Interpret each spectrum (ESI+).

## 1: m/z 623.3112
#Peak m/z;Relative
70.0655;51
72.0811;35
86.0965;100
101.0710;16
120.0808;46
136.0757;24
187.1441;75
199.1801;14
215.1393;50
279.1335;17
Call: Low-mass fragments fit 101.0710 C4H9N2O+, 86.0965 C5H12N+, 72.0811 C4H10N+, 70.0655 C4H8N+. Commonly read as 86.0965 (leucine or isoleucine immonium), 70.0655 (proline immonium), though other structures fit. It comes off at 133 s.

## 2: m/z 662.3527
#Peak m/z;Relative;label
70.0655;100;C4H8N+
72.0811;76;C4H10N+
86.0965;94;C5H12N+
129.1022;34;
183.1129;31;C9H15N2O2+
200.1393;33;C9H18N3O2+
215.1392;47;C10H19N2O3+
228.1343;29;C10H18N3O3+
279.1334;59;
285.1551;32;
Call: Likely formula C31H47N7O9 ([M+H]+, ion C31H48N7O9+). Estimated probability 0.86. It comes off at 133 s.
Candidates for C31H47N7O9 [M+H]+, with the chance of each: CC(C)C(NC(=O)C(N)CCC(N)=O)C(=O)NCC(=O)NC(C(=O)N1CCCC1C(=O)NC(Cc1ccc(O)cc1)C(=O)O)C(C)C (in silico) 0.19 | not listed 0.81

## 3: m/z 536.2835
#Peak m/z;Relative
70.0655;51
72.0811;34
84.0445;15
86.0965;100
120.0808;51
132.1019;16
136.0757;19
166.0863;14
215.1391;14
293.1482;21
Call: Low-mass fragments fit 86.0965 C5H12N+, 84.0445 C4H6NO+, 72.0811 C4H10N+, 70.0655 C4H8N+. Commonly read as 86.0965 (leucine or isoleucine immonium), 84.0445 (glutamate or glutamine fragment), 70.0655 (proline immonium), though other structures fit. It comes off at 133 s.

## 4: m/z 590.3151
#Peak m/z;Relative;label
70.0654;63;C4H8N+
72.0811;34;C4H10N+
84.0445;14;C4H6NO+
86.0965;100;C5H12N+
132.1018;20;C6H14NO2+
136.0757;15;C8H10NO+
173.1285;22;
187.1441;27;
201.1233;36;C12H18NaO+
215.1392;26;C13H20NaO+
Call: Ion formula probably C30H49NNaO7S+. This spectrum alone may not be enough to confirm it. Estimated probability 0.55. It comes off at 133 s.

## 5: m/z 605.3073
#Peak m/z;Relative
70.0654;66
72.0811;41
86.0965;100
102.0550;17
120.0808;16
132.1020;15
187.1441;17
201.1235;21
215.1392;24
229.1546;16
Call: Low-mass fragments fit 102.0550 C4H8NO2+, 86.0965 C5H12N+, 72.0811 C4H10N+, 70.0654 C4H8N+. Commonly read as 86.0965 (leucine or isoleucine immonium), 70.0654 (proline immonium), though other structures fit. It comes off at 134 s.

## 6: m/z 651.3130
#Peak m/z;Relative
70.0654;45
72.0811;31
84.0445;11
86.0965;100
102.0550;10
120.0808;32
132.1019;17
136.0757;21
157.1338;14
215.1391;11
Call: Low-mass fragments fit 102.0550 C4H8NO2+, 86.0965 C5H12N+, 84.0445 C4H6NO+, 72.0811 C4H10N+, 70.0654 C4H8N+. Commonly read as 86.0965 (leucine or isoleucine immonium), 70.0654 (proline immonium), though other structures fit. It comes off at 134 s.

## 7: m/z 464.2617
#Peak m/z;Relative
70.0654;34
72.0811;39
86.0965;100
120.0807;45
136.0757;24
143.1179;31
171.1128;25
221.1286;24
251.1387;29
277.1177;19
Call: Low-mass fragments fit 86.0965 C5H12N+, 72.0811 C4H10N+, 70.0654 C4H8N+. Commonly read as 86.0965 (leucine or isoleucine immonium), 70.0654 (proline immonium), though other structures fit. It comes off at 134 s.

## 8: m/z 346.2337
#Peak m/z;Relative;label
74.0603;12;C3H8NO+
86.0965;52;C5H12N+
101.0710;14;C4H9N2O+
132.1019;5;C6H14NO2+
142.1227;8;C8H16NO+
143.1177;6;C7H15N2O+
187.1441;100;C9H19N2O2+
188.1476;10;
215.1392;30;C10H19N2O3+
233.1496;8;C10H21N2O4+
Call: Tentatively Thr-Leu-Ile, CCC(C)C(NC(=O)C(CC(C)C)NC(=O)C(N)C(C)O)C(=O)O or a related isomer (C16H31N3O5, [M+H]+). Class: Polypeptides. Estimated probability 0.52. It comes off at 134 s.
Candidates for C16H31N3O5 [M+H]+, with the chance of each: Thr-Ile-Ile, CCC(C)C(NC(=O)C(NC(=O)C(N)C(C)O)C(C)CC)C(=O)O 0.13 | Thr-Ile-Leu, CCC(C)C(NC(=O)C(N)C(C)O)C(=O)NC(CC(C)C)C(=O)O 0.07 | Thr-Leu-Ile, CCC(C)C(NC(=O)C(CC(C)C)NC(=O)C(N)C(C)O)C(=O)O 0.05 | not listed 0.75

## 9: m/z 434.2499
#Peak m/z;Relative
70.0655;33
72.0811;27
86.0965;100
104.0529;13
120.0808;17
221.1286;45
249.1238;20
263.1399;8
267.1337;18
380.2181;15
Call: Losses from the precursor: 3 H2O to 380.2181. Low-mass fragments fit 86.0965 C5H12N+, 72.0811 C4H10N+, 70.0655 C4H8N+. Commonly read as 86.0965 (leucine or isoleucine immonium), 70.0655 (proline immonium), though other structures fit. It comes off at 134 s.

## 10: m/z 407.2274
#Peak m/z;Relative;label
70.0655;21;C4H8N+
72.0811;25;C4H10N+
86.0965;100;C5H12N+
120.0808;23;
166.0863;21;C9H12NO2+
171.1128;21;C8H15N2O2+
199.1804;19;C11H23N2O+
237.1231;9;C12H17N2O3+
242.1500;7;C11H20N3O3+
407.2272;7;C20H31N4O5+ precursor
Call: Tentatively Gln-Ile-Phe, CCC(C)C(NC(=O)C(N)CCC(N)=O)C(=O)NC(Cc1ccccc1)C(=O)O or a related isomer (C20H30N4O5, [M+H]+). Class: Polypeptides. Estimated probability 0.52. It comes off at 135 s.
Candidates for C20H30N4O5 [M+H]+, with the chance of each: Gln-Ile-Phe, CCC(C)C(NC(=O)C(N)CCC(N)=O)C(=O)NC(Cc1ccccc1)C(=O)O 0.25 | Gln-Leu-Phe, CC(C)CC(NC(=O)C(N)CCC(N)=O)C(=O)NC(Cc1ccccc1)C(=O)O 0.08 | not listed 0.67

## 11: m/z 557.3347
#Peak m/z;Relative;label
70.0655;79;C4H8N+
72.0811;32;C4H10N+
86.0965;100;C5H12N+
120.0808;68;
129.1022;13;
136.0757;15;C8H10NO+
173.0922;11;C7H13N2O3+
229.1547;58;C11H21N2O3+
230.1137;15;C9H16N3O4+
279.1697;29;C15H23N2O3+
Call: Ion formula probably C30H45N4O6+. Estimated probability 0.86. It comes off at 135 s.
Candidates for C15H22N2O3 [2M+H]+, with the chance of each: H-Leu-Phe-OH, CC(C)CC(N)C(=O)NC(Cc1ccccc1)C(=O)O 0.30 | H-Phe-Leu-OH, CC(C)CC(NC(=O)C(N)Cc1ccccc1)C(=O)O 0.12 | H-Ile-Phe, CCC(C)C(N)C(=O)NC(Cc1ccccc1)C(=O)O 0.08 | Phenylalanylisoleucine, CCC(C)C(NC(=O)C(N)Cc1ccccc1)C(=O)O 0.07 | not listed 0.43

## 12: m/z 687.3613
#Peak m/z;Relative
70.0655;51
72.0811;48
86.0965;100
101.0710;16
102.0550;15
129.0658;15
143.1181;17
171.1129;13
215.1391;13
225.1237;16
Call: Low-mass fragments fit 102.0550 C4H8NO2+, 101.0710 C4H9N2O+, 86.0965 C5H12N+, 72.0811 C4H10N+, 70.0655 C4H8N+. Commonly read as 86.0965 (leucine or isoleucine immonium), 70.0655 (proline immonium), though other structures fit. It comes off at 135 s.

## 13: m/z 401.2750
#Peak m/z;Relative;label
70.0655;20;C4H8N+
72.0811;100;C4H10N+
86.0965;53;C5H12N+
116.0706;9;C5H10NO2+
127.0866;19;C6H11N2O+
136.0757;20;C8H10NO+
143.1180;32;C7H15N2O+
171.1129;36;C8H15N2O2+
207.1129;10;C11H15N2O2+
231.1703;26;C11H23N2O3+
Call: Tentatively CCC(C)C(NC(=O)C(NC(=O)C(C)NC(=O)C(N)C(C)C)C(C)C)C(=O)O or a related isomer (C19H36N4O5, [M+H]+). Estimated probability 0.51. It comes off at 136 s.

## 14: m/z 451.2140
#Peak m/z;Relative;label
70.0655;41;C4H8N+
72.0811;38;C4H10N+
84.0809;10;C5H10N+
86.0965;100;C5H12N+
104.0528;10;
120.0808;44;
129.1022;17;
136.0757;30;C8H10NO+
187.1439;12;C9H19N2O2+
339.1640;13;C15H23N4O5+
Call: Ion formula probably C21H31N4O7+. Estimated probability 0.69. It comes off at 136 s.

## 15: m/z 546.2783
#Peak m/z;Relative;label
70.0655;33;C4H8N+
72.0811;25;C4H10N+
86.0966;100;C5H12N+
132.1019;16;C6H14NO2+
143.1180;28;C7H15N2O+
171.1129;15;C8H15N2O2+
187.1441;11;C9H19N2O2+
201.1234;30;C9H17N2O3+
215.1393;11;C10H19N2O3+
229.1187;11;C10H17N2O4+
Call: Likely formula C23H39N5O10 ([M+H]+, ion C23H40N5O10+). This scan alone may not settle the call. Estimated probability 0.72. It comes off at 136 s.

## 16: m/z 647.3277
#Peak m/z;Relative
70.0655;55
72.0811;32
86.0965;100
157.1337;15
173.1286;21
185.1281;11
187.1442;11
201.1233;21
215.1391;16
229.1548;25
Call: Low-mass fragments fit 86.0965 C5H12N+, 72.0811 C4H10N+, 70.0655 C4H8N+. Commonly read as 86.0965 (leucine or isoleucine immonium), 70.0655 (proline immonium), though other structures fit. It comes off at 137 s.

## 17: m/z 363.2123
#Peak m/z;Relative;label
70.0654;36;C4H8N+
72.0810;100;C4H10N+
86.0965;22;C5H12N+
104.0528;15;
120.0807;21;
171.1492;58;C9H19N2O+
199.1440;21;C10H19N2O2+
203.1209;25;
215.1391;15;C10H19N2O3+
309.1800;25;C16H25N2O4+
Call: Likely formula C16H30N2O7 ([M+H]+, ion C16H31N2O7+). This scan alone may not settle the call. Estimated probability 0.85. It comes off at 137 s.

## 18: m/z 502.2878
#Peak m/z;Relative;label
70.0655;23;C4H8N+
72.0811;41;C4H10N+
86.0965;100;C5H12N+
129.1023;16;
132.1019;13;C6H14NO2+
136.0758;10;C8H10NO+
143.1180;14;C7H15N2O+
171.1129;10;C8H15N2O2+
201.1234;13;C9H17N2O3+
258.1082;12;C10H16N3O5+
Call: Likely formula C27H39N3O6 ([M+H]+, ion C27H40N3O6+). This scan alone may not settle the call. Estimated probability 0.83. It comes off at 137 s.

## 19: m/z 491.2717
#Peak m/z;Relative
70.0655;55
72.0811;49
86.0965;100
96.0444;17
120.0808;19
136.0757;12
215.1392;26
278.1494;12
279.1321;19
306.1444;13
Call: Low-mass fragments fit 86.0965 C5H12N+, 72.0811 C4H10N+, 70.0655 C4H8N+. Commonly read as 86.0965 (leucine or isoleucine immonium), 70.0655 (proline immonium), though other structures fit. It comes off at 137 s.

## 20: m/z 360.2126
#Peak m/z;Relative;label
70.0654;10;C4H8N+
86.0965;100;C5H12N+
132.1019;15;C6H14NO2+
141.1021;8;C7H13N2O+
143.1179;9;C7H15N2O+
183.1128;15;C9H15N2O2+
200.1393;22;C9H18N3O2+
201.1233;87;C9H17N2O3+
202.1267;9;
229.1183;18;C10H17N2O4+
Call: Tentatively Leu-Asp-Ile, CCC(C)C(NC(=O)C(CC(=O)O)NC(=O)C(N)CC(C)C)C(=O)O or a related isomer (C16H29N3O6, [M+H]+). Estimated probability 0.51. It comes off at 138 s.
Candidates for C16H29N3O6 [M+H]+, with the chance of each: Leu-Asp-Ile, CCC(C)C(NC(=O)C(CC(=O)O)NC(=O)C(N)CC(C)C)C(=O)O 0.10 | Ile-Asp-Ile, CCC(C)C(N)C(=O)NC(CC(=O)O)C(=O)NC(C(=O)O)C(C)CC 0.08 | Leu-Asp-Leu, CC(C)CC(N)C(=O)NC(CC(=O)O)C(=O)NC(CC(C)C)C(=O)O 0.06 | Ile-Asp-Leu, CCC(C)C(N)C(=O)NC(CC(=O)O)C(=O)NC(CC(C)C)C(=O)O 0.04 | not listed 0.72

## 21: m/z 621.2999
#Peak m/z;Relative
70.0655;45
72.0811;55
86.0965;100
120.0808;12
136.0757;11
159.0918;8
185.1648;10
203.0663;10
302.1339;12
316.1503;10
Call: Low-mass fragments fit 86.0965 C5H12N+, 72.0811 C4H10N+, 70.0655 C4H8N+. Commonly read as 86.0965 (leucine or isoleucine immonium), 70.0655 (proline immonium), though other structures fit. It comes off at 138 s.

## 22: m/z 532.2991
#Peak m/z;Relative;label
70.0655;39;C4H8N+
72.0811;34;C4H10N+
74.0603;15;C3H8NO+
86.0965;100;C5H12N+
132.1019;17;C6H14NO2+
173.1285;20;C8H17N2O2+
187.1078;15;C8H15N2O3+
187.1439;17;C9H19N2O2+
201.1233;26;C9H17N2O3+
215.1391;15;C10H19N2O3+
Call: Ion formula probably C23H42N5O9+. Estimated probability 0.61. It comes off at 138 s.

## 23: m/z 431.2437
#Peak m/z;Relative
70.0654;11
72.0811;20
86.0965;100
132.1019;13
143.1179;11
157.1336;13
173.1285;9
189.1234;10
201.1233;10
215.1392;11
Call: Low-mass fragments fit 86.0965 C5H12N+, 72.0811 C4H10N+, 70.0654 C4H8N+. Commonly read as 86.0965 (leucine or isoleucine immonium), though other structures fit. It comes off at 138 s.

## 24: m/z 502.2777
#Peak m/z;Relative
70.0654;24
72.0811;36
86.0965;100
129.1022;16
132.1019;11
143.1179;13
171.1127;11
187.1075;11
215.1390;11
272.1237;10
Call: Low-mass fragments fit 86.0965 C5H12N+, 72.0811 C4H10N+, 70.0654 C4H8N+. Commonly read as 86.0965 (leucine or isoleucine immonium), 70.0654 (proline immonium), though other structures fit. It comes off at 139 s.

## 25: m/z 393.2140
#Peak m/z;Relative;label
70.0654;25;C4H8N+
72.0811;31;C4H10N+
86.0965;100;C5H12N+
120.0808;58;
130.0651;11;C9H8N+
132.1019;10;C6H14NO2+
136.0757;64;C8H10NO+
234.1238;32;C12H16N3O2+
235.1445;47;C13H19N2O2+
263.1390;12;C14H19N2O3+
Call: Tentatively Asn-Leu-Phe, CC(C)CC(NC(=O)C(N)CC(N)=O)C(=O)NC(Cc1ccccc1)C(=O)O or a related isomer (C19H28N4O5, [M+H]+). Class: Polypeptides. Estimated probability 0.52. It comes off at 139 s.

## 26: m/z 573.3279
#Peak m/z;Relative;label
70.0655;47;C4H8N+
72.0811;50;C4H10N+
86.0965;100;C5H12N+
102.0550;12;C4H8NO2+
132.1019;13;C6H14NO2+
136.0757;17;C8H10NO+
187.1078;12;C8H15N2O3+
201.1232;16;C9H17N2O3+
215.1391;17;C10H19N2O3+
343.1615;11;C14H23N4O6+
Call: Ion formula probably C25H45N6O9+. This ion alone may not settle the call. Estimated probability 0.69. It comes off at 139 s.

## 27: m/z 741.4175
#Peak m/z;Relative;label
70.0655;100;C4H8N+
72.0811;19;C4H10N+
86.0965;51;C5H12N+
120.0809;10;
185.1648;10;C10H21N2O+
199.1076;43;C9H15N2O3+
227.1028;80;
228.1343;10;C10H18N3O3+
340.1872;21;
529.2618;34;
Call: Likely formula C33H56N8O11 ([M+H]+, ion C33H57N8O11+). Estimated probability 0.74. It comes off at 141 s.

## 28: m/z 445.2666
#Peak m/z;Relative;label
70.0654;21;C4H8N+
72.0811;22;C4H10N+
86.0965;100;C5H12N+
120.0807;20;
157.1336;16;C8H17N2O+
187.1440;13;C9H19N2O2+
198.0912;13;C13H12NO+
201.0869;15;C8H13N2O4+
243.1335;13;C11H19N2O4+
391.1651;21;
Call: Likely formula C20H36N4O7 ([M+H]+, ion C20H37N4O7+). Estimated probability 0.89. It comes off at 142 s.
Candidates for C20H36N4O7 [M+H]+, with the chance of each: CCC(C)C(NC(=O)C(C)NC(=O)C(CCC(=O)O)NC(=O)C(N)CC(C)C)C(=O)O (in silico) 0.10 | not listed 0.90

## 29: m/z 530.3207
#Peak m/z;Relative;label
70.0655;41;C4H8N+
72.0811;90;C4H10N+
86.0965;100;C5H12N+
120.0808;12;
132.1019;16;C6H14NO2+
143.1179;18;C7H15N2O+
171.1128;29;C8H15N2O2+
183.1128;14;C9H15N2O2+
201.1232;42;C9H17N2O3+
229.1184;36;C10H17N2O4+
Call: Likely formula C24H43N5O8 ([M+H]+, ion C24H44N5O8+). Class: Carboxylic acids and derivatives. This scan alone may not settle the call. Estimated probability 0.84. It comes off at 142 s.

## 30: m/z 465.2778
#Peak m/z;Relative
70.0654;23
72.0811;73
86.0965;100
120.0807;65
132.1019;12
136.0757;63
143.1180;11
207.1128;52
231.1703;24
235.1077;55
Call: Low-mass fragments fit 86.0965 C5H12N+, 72.0811 C4H10N+, 70.0654 C4H8N+. Commonly read as 86.0965 (leucine or isoleucine immonium), 70.0654 (proline immonium), though other structures fit. Candidate ion formulas, none certain: C25H41N2O4S+ (95% of fragment height). It comes off at 142 s.

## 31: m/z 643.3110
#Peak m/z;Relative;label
70.0655;100;C4H8N+
72.0811;29;C4H10N+
86.0965;86;C5H12N+
120.0807;19;
136.0758;15;C8H10NO+
169.0972;19;C8H13N2O2+
229.1545;34;C11H21N2O3+
231.0975;17;
282.1804;13;C14H24N3O3+
300.1364;26;
Call: Ion formula probably C28H47N6O9S+. Estimated probability 0.69. It comes off at 142 s.

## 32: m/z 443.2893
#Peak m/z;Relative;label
70.0655;84;C4H8N+
72.0811;20;C4H10N+
86.0965;100;C5H12N+
101.0710;12;C4H9N2O+
116.0706;26;C5H10NO2+
120.0807;22;
187.1441;71;C9H19N2O2+
215.1392;48;C10H19N2O3+
229.1547;93;C11H21N2O3+
230.1580;11;
Call: Likely formula C21H38N4O6 ([M+H]+, ion C21H39N4O6+). This scan alone may not settle the call. Estimated probability 0.82. It comes off at 143 s.

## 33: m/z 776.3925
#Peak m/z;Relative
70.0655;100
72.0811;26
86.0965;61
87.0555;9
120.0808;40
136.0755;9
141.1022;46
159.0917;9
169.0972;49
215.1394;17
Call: Low-mass fragments fit 87.0555 C3H7N2O+, 86.0965 C5H12N+, 72.0811 C4H10N+, 70.0655 C4H8N+. Commonly read as 86.0965 (leucine or isoleucine immonium), 70.0655 (proline immonium), though other structures fit. It comes off at 143 s.

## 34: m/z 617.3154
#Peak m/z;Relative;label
70.0655;40;C4H8N+
72.0811;36;C4H10N+
84.0446;12;C4H6NO+
86.0966;100;C5H12N+
102.0550;14;C4H8NO2+
120.0808;14;
201.1233;14;C9H17N2O3+
217.0818;18;
245.0766;20;
374.1190;12;C14H20N3O9+
Call: Ion formula probably C26H45N6O11+. This spectrum alone may not be enough to confirm it. Estimated probability 0.78. It comes off at 143 s.

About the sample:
Species: Mus musculus
MS platform: Q Exactive
Study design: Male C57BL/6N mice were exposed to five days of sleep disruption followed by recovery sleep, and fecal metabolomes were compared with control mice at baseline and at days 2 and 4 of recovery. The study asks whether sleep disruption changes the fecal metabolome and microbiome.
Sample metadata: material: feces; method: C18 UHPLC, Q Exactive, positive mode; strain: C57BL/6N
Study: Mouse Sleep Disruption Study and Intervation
